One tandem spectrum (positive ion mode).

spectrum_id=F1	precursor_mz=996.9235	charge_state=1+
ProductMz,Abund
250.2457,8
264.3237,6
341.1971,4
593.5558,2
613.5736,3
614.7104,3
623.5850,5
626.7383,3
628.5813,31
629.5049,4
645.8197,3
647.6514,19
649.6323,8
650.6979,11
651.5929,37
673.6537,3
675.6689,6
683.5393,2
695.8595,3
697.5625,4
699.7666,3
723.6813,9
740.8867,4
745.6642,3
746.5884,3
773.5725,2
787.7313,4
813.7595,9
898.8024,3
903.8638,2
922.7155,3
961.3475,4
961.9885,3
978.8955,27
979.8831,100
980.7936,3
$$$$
Ion formula probably C65H122NO5+. Estimated probability 0.56. It comes off at 4404 s.
Annotated peaks: 978.8955: C65H118O5+•; 723.6813: C46H91O5+; 651.5929: C44H77NO2+•; 628.5813: C38H78NO5+

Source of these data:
Species: Mus musculus
Study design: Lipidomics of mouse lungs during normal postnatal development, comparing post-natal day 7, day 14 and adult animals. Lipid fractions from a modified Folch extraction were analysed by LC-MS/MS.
Sample: method: LC-MS/MS lipidomics, HSS T3 column, Velos Orbitrap, positive mode; material: lung; strain: C57BL/6J
Study: Lipidomics reveals dramatic lipid compositional changes in the maturing postnatal lung
MassIVE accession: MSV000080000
